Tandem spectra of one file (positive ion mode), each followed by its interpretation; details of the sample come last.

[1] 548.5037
107.0491,18.5 C7H7O+; 121.0653,1.5; 149.0591,36.1 C9H9O2+; 163.1104,5.3;
167.0696,16.4 C9H11O3+; 205.1222,3.3; 219.1732,2.6; 419.3524,78.7 C27H47O3+;
473.9128,1.0; 475.4154,100.0 C31H55O3+ (C4H11N lost); 531.4764,14.5 C35H63O3+ (NH3 lost); 548.5054,89.0 C35H66NO3+ precursor
What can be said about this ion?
[M+NH4]+ of C35H62O3; a weak lead is Irganox 1076, CCCCCCCCCCCCCCCCCCOC(=O)CCc1cc(C(C)(C)C)c(O)c(C(C)(C)C)c1 or something close to it. Likely class: Fatty Acyls. (p = 0.58). RT = 484 s.
Possible structures for C35H62O3 [M+NH4]+ (probability): Irganox 1076, CCCCCCCCCCCCCCCCCCOC(=O)CCc1cc(C(C)(C)C)c(O)c(C(C)(C)C)c1 58%; octadecyl 3-(2,3-ditert-butyl-4-hydroxyphenyl)propanoate, CCCCCCCCCCCCCCCCCCOC(=O)CCc1ccc(O)c(C(C)(C)C)c1C(C)(C)C 3%; something else 39%

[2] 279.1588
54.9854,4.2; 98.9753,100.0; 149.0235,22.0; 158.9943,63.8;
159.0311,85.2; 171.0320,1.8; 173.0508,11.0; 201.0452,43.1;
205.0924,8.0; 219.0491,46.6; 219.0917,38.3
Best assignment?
Probably not a sample metabolite as such: calcium adduct ion, CaC10H27N2O4+. (p = 0.73). RT = 458 s

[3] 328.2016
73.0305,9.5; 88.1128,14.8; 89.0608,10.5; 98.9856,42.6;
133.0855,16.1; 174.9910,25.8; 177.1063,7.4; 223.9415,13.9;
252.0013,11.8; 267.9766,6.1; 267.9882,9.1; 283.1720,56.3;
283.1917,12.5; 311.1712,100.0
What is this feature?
Small ions: 89.0608 C4H9O2+, 88.1128 C5H14N+. No confident formula. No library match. RT = 870 s

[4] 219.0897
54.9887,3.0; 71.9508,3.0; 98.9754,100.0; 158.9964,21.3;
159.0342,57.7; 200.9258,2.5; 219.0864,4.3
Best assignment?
Likely metal adduct ion. (p = 0.71). RT = 461 s

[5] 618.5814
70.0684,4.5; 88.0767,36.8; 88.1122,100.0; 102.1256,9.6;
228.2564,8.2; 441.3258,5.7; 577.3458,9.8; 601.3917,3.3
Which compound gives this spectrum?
Ranked ion formulas (unconfirmed): C40H76NO3+ (score 0.69, explains 51%). If right, neutral C40H75NO3, [M+H]+. Assuming C40H76NO3+: assigned ions: 88.1122 C5H14N+, 88.0767 C4H10NO+. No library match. RT = 492 s

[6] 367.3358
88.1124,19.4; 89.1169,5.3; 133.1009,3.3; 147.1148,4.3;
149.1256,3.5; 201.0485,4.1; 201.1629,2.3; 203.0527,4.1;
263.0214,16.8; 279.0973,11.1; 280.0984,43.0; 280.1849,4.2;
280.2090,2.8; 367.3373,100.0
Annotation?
Small ions: 133.1009 C10H13+, 88.1124 C5H14N+. No confident formula. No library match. RT = 659 s

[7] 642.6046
341.3055,24.5 C21H41O3+; 607.5673,100.0 C39H75O4+ (H2O + NH3 lost); 625.5732,3.7; 642.6027,17.5 C39H80NO5+ precursor
What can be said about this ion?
Ion formula probably C39H80NO5+. RT = 531 s

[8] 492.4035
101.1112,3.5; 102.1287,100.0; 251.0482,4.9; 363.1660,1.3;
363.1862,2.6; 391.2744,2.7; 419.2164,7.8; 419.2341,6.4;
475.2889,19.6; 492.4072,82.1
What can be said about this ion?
Ion formula probably C30H54NO4+. A better scan would help confirm this. (p = 0.75). RT = 466 s

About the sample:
Material: lipid standards
Run type: standard
Method: QTOF positive mode
Project: Metabolomics Workbench ST000777 - GNPS - Metabolic Adaptations to Chronic and Acute Exercise in Overweight Adults (ATX-Study) preliminary data
